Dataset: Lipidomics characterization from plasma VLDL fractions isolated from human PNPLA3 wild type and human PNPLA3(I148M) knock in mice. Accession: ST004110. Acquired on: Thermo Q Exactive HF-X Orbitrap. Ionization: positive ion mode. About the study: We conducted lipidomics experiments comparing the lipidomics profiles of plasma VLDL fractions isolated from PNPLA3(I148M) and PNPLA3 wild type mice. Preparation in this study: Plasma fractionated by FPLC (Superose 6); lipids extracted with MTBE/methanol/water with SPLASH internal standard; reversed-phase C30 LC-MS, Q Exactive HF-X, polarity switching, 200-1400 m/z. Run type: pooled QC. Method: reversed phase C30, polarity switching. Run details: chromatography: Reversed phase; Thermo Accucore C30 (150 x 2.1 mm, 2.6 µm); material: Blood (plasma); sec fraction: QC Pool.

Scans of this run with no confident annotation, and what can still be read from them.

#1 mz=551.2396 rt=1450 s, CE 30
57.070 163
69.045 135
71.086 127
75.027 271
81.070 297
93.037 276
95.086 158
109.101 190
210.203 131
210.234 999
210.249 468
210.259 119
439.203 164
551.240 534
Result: By mass alone: 109.101 C8H13+, 95.086 C7H11+, 81.070 C6H9+, 71.086 C5H11+, 69.045 C3H5N2+. No confident formula. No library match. The spectrum may be mixed.

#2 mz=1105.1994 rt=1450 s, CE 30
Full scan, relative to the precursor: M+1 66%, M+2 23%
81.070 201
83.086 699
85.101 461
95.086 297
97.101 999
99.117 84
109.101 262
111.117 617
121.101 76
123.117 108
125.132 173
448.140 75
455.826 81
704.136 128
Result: By mass alone: 125.132 C9H17+, 123.117 C9H15+, 121.101 C9H13+, 111.117 C8H15+, 109.101 C8H13+, 99.117 C7H15+, 97.101 C7H13+, 95.086 C7H11+, 85.101 C6H13+, 83.086 C6H11+, 81.070 C6H9+. No confident formula. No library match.

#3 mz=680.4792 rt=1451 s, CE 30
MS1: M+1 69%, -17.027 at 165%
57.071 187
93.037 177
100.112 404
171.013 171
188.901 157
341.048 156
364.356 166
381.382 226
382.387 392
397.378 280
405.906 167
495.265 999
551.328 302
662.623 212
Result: Best ion formula, uncertain: C42H67NO4P+. This ion alone may not settle the call.

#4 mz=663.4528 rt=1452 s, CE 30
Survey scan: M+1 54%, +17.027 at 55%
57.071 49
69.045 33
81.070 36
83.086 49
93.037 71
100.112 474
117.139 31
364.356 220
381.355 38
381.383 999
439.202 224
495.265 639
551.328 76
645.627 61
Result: C42H64O4P+; most likely C42H63O4P as [M+H]+. No structure assigned.

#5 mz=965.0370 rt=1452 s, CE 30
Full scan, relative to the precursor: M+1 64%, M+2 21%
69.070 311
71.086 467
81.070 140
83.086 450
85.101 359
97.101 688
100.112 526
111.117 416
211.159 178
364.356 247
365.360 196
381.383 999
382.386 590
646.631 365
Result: By mass alone: 111.117 C8H15+, 100.112 C6H14N+, 97.101 C7H13+, 85.101 C6H13+, 83.086 C6H11+, 81.070 C6H9+, 71.086 C5H11+, 69.070 C5H9+. No confident formula. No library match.

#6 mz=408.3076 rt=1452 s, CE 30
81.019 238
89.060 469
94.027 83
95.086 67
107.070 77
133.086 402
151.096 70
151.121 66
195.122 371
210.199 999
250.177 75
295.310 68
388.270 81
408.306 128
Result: By mass alone: 133.086 C6H13O3+, 107.070 C4H11O3+, 95.086 C7H11+, 89.060 C4H9O2+. No confident formula. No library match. The spectrum may be mixed.

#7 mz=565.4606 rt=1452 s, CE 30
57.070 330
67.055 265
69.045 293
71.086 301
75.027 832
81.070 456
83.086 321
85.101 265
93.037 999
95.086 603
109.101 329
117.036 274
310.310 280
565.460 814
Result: By mass alone: 109.101 C8H13+, 95.086 C7H11+, 85.101 C6H13+, 83.086 C6H11+, 81.070 C6H9+, 71.086 C5H11+, 69.045 C3H5N2+, 67.055 C5H7+, 57.070 C4H9+. No confident formula. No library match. The spectrum may be mixed.

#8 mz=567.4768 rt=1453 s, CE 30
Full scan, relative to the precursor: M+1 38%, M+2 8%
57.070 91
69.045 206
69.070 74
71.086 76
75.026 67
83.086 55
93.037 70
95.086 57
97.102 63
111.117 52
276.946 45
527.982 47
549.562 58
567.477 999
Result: By mass alone: 111.117 C8H15+, 97.102 C7H13+, 95.086 C7H11+, 83.086 C6H11+, 71.086 C5H11+, 69.070 C5H9+, 69.045 C3H5N2+. No confident formula. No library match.
